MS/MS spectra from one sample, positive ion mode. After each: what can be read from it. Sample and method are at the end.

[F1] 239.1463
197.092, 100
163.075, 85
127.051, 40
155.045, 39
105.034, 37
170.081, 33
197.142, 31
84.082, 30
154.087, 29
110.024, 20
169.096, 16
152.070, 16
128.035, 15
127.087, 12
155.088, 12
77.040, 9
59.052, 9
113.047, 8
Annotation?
No formula scored well. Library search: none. Eluted at 253 s.

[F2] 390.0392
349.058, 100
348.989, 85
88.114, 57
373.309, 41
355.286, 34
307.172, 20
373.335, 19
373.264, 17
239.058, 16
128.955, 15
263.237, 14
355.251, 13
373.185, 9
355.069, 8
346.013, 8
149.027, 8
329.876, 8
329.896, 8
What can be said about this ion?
No formula scored well. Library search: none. Eluted at 266 s.

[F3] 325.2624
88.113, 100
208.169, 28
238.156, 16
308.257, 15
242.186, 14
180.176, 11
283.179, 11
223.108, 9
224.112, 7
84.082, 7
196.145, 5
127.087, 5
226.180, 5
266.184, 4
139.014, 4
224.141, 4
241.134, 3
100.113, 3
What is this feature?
Fragments with one fitting formula: 88.113 C5H14N+. Tentative formulas, best first: C22H33N2+, score 0.09. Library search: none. Eluted at 313 s.

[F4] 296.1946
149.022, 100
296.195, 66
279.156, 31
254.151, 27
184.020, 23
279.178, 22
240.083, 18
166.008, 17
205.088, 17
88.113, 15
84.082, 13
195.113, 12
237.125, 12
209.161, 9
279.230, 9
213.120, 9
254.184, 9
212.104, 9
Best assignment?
Fragments with one fitting formula: 88.113 C5H14N+, 84.082 C5H10N+. No formula scored well. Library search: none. Eluted at 318 s.

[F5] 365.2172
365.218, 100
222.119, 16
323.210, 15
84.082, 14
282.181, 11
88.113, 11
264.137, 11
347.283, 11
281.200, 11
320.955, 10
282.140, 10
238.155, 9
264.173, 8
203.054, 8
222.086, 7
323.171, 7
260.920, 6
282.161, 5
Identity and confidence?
Precursor loses C3H6 to 323.171. Fragments with one fitting formula: 88.113 C5H14N+. No formula scored well. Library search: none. Eluted at 333 s.

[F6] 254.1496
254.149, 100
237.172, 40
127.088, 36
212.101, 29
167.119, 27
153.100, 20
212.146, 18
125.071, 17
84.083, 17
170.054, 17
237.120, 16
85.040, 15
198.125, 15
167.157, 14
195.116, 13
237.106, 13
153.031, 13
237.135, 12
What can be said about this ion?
Fragments with one fitting formula: 127.088 C6H11N2O+, 85.040 C3H5N2O+. No formula scored well. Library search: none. Eluted at 342 s.

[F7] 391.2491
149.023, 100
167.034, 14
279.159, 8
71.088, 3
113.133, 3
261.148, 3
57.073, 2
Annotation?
Tentative formulas, best first: C23H35O5+, score 0.45. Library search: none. Eluted at 393 s.

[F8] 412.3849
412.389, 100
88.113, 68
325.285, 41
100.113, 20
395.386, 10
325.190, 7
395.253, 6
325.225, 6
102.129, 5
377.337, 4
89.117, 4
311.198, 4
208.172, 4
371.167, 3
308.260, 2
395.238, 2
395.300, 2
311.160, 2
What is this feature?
Fragments with one fitting formula: 100.113 C6H14N+, 88.113 C5H14N+. No formula scored well. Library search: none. Eluted at 399 s.

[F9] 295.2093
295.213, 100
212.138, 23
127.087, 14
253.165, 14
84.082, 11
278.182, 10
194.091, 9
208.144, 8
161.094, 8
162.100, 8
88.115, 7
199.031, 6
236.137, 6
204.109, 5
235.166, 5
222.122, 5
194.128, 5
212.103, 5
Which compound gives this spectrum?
Precursor loses NH3 to 278.182, C3H9N to 236.137. Tentative formulas, best first: C13H28N4NaO2+, score 0.17. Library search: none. Eluted at 411 s.

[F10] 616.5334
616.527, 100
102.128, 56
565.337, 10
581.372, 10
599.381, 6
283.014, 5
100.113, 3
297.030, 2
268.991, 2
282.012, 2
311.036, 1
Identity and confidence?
Fragments with one fitting formula: 102.128 C6H16N+, 100.113 C6H14N+. No formula scored well. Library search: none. Eluted at 447 s.

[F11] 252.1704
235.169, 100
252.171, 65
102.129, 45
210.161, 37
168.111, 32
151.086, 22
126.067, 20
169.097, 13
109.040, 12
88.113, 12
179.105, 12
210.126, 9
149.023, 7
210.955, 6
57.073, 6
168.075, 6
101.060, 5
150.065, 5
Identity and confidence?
Precursor loses C2H2O to 210.161. Fragments with one fitting formula: 102.129 C6H16N+, 88.113 C5H14N+. Tentative formulas, best first: C13H22N3O2+, score 0.43. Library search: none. Eluted at 448 s.

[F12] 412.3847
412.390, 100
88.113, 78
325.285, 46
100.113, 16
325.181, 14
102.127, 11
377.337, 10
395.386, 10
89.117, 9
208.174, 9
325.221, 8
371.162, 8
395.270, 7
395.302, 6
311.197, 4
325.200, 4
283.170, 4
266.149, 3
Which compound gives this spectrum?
Fragments with one fitting formula: 102.127 C6H16N+, 100.113 C6H14N+, 88.113 C5H14N+. No formula scored well. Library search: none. Eluted at 508 s.

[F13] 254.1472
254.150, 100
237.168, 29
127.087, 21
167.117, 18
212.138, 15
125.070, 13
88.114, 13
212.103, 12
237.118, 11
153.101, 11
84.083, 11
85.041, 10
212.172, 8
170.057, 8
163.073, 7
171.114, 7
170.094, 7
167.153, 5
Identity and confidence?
Precursor loses C2H2O to 212.138. No formula scored well. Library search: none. Eluted at 528 s.

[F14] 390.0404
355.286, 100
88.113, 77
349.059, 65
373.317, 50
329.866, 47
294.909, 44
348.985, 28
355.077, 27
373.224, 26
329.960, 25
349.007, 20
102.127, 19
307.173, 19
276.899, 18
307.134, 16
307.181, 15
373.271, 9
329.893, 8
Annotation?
Fragments with one fitting formula: 88.113 C5H14N+. No formula scored well. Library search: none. Eluted at 534 s.

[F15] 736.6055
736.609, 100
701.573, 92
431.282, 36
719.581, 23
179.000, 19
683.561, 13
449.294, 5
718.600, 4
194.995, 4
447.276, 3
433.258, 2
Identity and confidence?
Precursor loses NH3 to 719.581, H2O + NH3 to 701.573. No formula scored well. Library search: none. Eluted at 559 s.

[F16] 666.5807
666.581, 100 = precursor
369.350, 20 = C27H45+
649.552, 19 = C44H73O3+ loss of NH3
429.336, 8 = C28H45O3+
389.305, 5 = C25H41O3+
631.537, 5
153.091, 4 = C9H13O2+
457.367, 4 = C30H49O3+
443.348, 3
219.137, 3 = C14H19O2+
191.178, 3
205.123, 2 = C13H17O2+
237.221, 2 = C16H29O+
191.107, 2 = C12H15O2+
149.132, 2 = C11H17+
247.241, 2 = C18H31+
135.081, 2 = C9H11O+
205.197, 1 = C15H25+
Identity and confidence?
C44H76NO3+; most likely C44H72O3 as [M+NH4]+. No structure assigned. Estimated probability 0.85. Eluted at 586 s.
Possible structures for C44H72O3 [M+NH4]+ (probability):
  CCCCCCCCCCCCCCCC(=O)Oc1cc2c(c(C)c1C)OC(C)(CCC=C(C)CCC=C(C)CCC=C(C)C)CC2 (in silico): 18%
  not listed: 82%

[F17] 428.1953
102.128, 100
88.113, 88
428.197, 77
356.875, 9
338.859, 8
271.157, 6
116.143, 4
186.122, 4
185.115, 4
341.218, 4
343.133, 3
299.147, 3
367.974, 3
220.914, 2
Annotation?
Fragments with one fitting formula: 102.128 C6H16N+, 88.113 C5H14N+. No formula scored well. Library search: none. Eluted at 592 s.

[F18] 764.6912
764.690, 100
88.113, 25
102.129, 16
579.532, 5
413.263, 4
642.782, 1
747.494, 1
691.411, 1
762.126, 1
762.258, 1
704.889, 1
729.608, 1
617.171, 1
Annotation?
Fragments with one fitting formula: 102.129 C6H16N+, 88.113 C5H14N+. No formula scored well. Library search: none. Eluted at 605 s.

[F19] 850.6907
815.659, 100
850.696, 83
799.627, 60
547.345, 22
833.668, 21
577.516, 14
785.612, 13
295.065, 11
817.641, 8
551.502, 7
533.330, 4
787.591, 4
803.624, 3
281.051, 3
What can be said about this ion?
Precursor loses NH3 to 833.668, H2O + NH3 to 815.659. No formula scored well. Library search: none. Eluted at 628 s.

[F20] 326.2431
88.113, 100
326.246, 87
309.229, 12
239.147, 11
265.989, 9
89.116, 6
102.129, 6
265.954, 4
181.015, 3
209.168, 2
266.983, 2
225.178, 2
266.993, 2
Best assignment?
Fragments with one fitting formula: 102.129 C6H16N+, 88.113 C5H14N+. No formula scored well. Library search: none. Eluted at 718 s.

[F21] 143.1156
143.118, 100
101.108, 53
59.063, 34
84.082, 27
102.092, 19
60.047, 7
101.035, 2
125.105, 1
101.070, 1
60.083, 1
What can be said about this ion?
Fragments with one fitting formula: 101.108 C5H13N2+. No formula scored well. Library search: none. Eluted at 810 s.

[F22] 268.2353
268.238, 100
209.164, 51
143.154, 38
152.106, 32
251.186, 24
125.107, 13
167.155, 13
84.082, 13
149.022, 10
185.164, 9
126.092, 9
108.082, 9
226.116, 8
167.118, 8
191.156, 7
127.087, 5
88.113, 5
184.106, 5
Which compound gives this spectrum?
Fragments with one fitting formula: 143.154 C8H19N2+, 88.113 C5H14N+. No formula scored well. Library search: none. Eluted at 831 s.

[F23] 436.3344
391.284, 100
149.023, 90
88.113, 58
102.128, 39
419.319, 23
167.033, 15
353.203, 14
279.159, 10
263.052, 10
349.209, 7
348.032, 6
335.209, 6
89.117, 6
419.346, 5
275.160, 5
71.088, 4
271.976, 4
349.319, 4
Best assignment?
Fragments with one fitting formula: 102.128 C6H16N+, 88.113 C5H14N+. No formula scored well. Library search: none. Eluted at 842 s.

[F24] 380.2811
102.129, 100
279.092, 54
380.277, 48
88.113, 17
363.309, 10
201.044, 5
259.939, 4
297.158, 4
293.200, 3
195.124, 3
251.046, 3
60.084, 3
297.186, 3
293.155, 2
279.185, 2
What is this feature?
Fragments with one fitting formula: 102.129 C6H16N+, 88.113 C5H14N+. No formula scored well. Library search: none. Eluted at 951 s.

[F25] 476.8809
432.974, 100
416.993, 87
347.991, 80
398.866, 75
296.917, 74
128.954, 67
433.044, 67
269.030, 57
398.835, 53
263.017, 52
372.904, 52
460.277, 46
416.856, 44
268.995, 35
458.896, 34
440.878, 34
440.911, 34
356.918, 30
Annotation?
Precursor loses C6H6 to 398.835. No formula scored well. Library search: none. Eluted at 986 s.

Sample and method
Sample origin: Homo sapiens
This injection: material: plasma; clinical group: scleroderma, high risk, normal pulmonary pressures; treatment: peak exercise; method: reversed-phase LC-MS, positive mode, QTOF
Study: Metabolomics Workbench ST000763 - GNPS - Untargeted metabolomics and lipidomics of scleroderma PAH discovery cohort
